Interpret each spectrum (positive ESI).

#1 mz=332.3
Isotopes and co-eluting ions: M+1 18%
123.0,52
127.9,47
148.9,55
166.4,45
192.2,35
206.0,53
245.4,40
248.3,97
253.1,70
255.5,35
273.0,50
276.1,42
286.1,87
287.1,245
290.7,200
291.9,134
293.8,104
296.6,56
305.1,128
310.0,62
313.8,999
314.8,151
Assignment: Ion formula probably C18H38NO4+. This spectrum alone may not be enough to confirm it. tR 729 s. CE 35.

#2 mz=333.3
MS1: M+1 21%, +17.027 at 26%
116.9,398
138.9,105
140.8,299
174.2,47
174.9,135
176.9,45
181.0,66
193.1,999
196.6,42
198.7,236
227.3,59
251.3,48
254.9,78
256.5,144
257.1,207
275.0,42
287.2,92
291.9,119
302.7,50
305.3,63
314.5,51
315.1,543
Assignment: Ion formula probably C19H41O4+. This spectrum alone may not be enough to confirm it. tR 731 s. CE 35.

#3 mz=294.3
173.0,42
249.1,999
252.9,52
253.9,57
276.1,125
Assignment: Ion formula probably C15H36NO4+. This spectrum alone may not be enough to confirm it. tR 737 s. CE 35.

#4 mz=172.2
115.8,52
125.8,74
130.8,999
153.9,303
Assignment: Ion formula probably C10H22NO+. This spectrum alone may not be enough to confirm it. The spectrum may be mixed. tR 739 s. CE 35.

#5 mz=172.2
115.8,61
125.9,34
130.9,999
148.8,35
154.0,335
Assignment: Ion formula probably C10H22NO+. This spectrum alone may not be enough to confirm it. The spectrum may be mixed. tR 741 s. CE 35.

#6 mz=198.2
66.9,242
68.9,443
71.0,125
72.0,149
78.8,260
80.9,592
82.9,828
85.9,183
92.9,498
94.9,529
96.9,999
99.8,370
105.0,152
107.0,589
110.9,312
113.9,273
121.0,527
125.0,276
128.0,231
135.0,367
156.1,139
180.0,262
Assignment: Ion formula probably C12H24NO+. This spectrum alone may not be enough to confirm it. The spectrum may be mixed. tR 749 s. CE 35.

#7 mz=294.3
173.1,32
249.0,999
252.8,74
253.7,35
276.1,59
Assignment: Ion formula probably C15H36NO4+. This spectrum alone may not be enough to confirm it. tR 749 s. CE 35.

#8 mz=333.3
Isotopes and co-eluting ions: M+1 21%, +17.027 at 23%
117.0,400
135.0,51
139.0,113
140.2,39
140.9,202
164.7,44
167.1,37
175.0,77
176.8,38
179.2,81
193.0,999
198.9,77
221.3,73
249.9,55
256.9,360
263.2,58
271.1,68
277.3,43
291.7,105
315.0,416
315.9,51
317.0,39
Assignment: Ion formula probably C19H41O4+. This spectrum alone may not be enough to confirm it. tR 751 s. CE 35.

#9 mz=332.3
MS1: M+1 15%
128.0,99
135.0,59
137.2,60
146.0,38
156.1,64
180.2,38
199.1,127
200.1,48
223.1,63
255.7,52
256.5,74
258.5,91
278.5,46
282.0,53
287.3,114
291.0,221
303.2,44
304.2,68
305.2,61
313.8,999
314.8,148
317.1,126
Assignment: Ion formula probably C18H38NO4+. This spectrum alone may not be enough to confirm it. tR 754 s. CE 35.

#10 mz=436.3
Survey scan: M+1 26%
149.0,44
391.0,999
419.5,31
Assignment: Ion formula probably C26H46NO4+. This spectrum alone may not be enough to confirm it. tR 758 s. CE 35.

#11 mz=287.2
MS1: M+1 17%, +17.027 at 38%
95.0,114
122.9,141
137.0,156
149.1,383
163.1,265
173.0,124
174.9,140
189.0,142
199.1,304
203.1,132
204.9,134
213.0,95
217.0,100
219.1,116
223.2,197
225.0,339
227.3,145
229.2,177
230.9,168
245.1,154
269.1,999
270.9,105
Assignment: Ion formula probably C16H31O4+. This spectrum alone may not be enough to confirm it. tR 774 s. CE 35.

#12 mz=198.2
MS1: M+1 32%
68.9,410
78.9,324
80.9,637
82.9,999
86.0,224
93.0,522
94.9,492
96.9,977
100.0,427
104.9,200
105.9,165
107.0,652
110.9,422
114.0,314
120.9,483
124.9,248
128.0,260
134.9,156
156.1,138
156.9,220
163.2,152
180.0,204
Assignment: Ion formula probably C12H24NO+. This spectrum alone may not be enough to confirm it. tR 774 s. CE 35.

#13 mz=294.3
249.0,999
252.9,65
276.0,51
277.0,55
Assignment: Ion formula probably C15H36NO4+. This spectrum alone may not be enough to confirm it. tR 775 s. CE 35.

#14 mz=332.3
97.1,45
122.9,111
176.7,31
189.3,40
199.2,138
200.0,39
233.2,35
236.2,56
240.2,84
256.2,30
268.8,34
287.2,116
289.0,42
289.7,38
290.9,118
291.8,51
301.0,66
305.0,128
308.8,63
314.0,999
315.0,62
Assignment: Ion formula probably C18H38NO4+. This spectrum alone may not be enough to confirm it. tR 777 s. CE 35.

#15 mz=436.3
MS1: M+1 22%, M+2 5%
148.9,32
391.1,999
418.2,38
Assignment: Ion formula probably C26H46NO4+. This spectrum alone may not be enough to confirm it. tR 779 s. CE 35.

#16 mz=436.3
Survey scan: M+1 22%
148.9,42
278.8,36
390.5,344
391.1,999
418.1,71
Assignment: Ion formula probably C26H46NO4+. This spectrum alone may not be enough to confirm it. tR 781 s. CE 35.

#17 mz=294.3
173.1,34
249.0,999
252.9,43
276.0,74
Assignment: Ion formula probably C15H36NO4+. This spectrum alone may not be enough to confirm it. tR 792 s. CE 35.

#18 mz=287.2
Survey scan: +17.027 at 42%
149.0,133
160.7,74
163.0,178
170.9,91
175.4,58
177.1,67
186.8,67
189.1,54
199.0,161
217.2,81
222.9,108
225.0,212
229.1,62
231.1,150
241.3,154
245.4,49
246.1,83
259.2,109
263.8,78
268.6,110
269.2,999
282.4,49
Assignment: Ion formula probably C16H31O4+. This spectrum alone may not be enough to confirm it. tR 799 s. CE 35.

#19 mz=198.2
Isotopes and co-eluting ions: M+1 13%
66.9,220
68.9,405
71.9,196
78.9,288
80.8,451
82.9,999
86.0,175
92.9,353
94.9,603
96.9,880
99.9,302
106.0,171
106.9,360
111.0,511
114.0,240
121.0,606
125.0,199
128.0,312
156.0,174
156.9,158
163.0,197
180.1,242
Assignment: Ion formula probably C12H24NO+. This spectrum alone may not be enough to confirm it. tR 802 s. CE 35.

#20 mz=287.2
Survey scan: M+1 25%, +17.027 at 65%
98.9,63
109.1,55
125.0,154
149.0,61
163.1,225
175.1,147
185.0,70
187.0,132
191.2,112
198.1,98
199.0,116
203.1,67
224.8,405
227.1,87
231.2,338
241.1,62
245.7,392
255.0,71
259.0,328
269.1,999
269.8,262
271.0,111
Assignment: Ion formula probably C16H31O4+. This spectrum alone may not be enough to confirm it. tR 804 s. CE 35.

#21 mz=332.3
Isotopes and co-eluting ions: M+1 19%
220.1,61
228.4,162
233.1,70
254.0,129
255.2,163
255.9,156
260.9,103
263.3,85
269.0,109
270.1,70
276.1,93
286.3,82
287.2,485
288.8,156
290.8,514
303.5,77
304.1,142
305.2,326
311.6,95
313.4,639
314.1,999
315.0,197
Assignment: Ion formula probably C18H38NO4+. This spectrum alone may not be enough to confirm it. tR 805 s. CE 35.

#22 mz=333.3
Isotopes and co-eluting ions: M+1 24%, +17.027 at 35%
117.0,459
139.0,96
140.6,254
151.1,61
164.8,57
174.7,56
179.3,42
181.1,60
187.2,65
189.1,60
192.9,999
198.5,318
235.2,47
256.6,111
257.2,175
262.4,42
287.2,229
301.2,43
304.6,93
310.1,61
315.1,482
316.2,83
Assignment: Ion formula probably C19H41O4+. This spectrum alone may not be enough to confirm it. tR 807 s. CE 35.

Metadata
MS platform: LTQ-FT (Thermo Fisher Scientific)
Run details: a blank or control run
Data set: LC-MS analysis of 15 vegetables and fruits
